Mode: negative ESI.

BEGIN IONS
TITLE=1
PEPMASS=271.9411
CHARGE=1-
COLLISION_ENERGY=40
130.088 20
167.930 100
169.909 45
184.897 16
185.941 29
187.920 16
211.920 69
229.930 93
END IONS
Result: Likely inorganic or metal-containing ion. Estimated probability 0.80. tR 144 s.

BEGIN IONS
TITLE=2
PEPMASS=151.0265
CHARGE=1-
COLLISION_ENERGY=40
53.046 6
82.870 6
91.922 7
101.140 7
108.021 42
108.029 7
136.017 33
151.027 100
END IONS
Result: Ion C5H3N4O2-, likely [M-H]- of C5H4N4O2; structure open. tR 145 s.

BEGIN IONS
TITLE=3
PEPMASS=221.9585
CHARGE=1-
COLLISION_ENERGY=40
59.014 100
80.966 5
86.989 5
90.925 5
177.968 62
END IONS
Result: Mass differences fit CO2 to 177.968. tR 145 s.

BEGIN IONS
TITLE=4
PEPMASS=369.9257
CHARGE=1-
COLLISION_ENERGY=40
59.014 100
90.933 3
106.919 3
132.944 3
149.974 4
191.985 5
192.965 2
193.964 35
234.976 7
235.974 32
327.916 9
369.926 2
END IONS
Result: Likely inorganic or metal-containing ion. Estimated probability 0.80. tR 146 s.

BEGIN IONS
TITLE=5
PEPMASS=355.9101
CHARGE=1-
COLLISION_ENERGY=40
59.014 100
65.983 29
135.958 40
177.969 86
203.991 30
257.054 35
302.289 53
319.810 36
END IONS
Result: Likely inorganic or metal-containing ion. This scan alone may not settle the call. Estimated probability 0.78. tR 146 s.

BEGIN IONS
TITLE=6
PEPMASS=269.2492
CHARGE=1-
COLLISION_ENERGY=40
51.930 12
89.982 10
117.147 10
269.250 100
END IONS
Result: Ion formula C17H33O2-; adduct and structure open. tR 146 s.

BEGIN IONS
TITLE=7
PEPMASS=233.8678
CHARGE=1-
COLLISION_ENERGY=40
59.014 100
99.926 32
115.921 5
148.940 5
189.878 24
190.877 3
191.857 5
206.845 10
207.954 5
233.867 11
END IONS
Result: Likely inorganic or metal-containing ion. Estimated probability 0.80. tR 146 s.

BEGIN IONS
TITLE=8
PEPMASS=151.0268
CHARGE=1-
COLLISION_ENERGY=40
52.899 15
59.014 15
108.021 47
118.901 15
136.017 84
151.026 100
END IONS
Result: Tentative composition C5H3N4O2-. tR 147 s.

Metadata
Species: Mus musculus
MS platform: Thermo Q Exactive HF hybrid Orbitrap
Run details: genotype: FMR1 knockout; material: anterior cingulate cortex; sample source: Anterior Cingulate Cortex; treatment: KO
Data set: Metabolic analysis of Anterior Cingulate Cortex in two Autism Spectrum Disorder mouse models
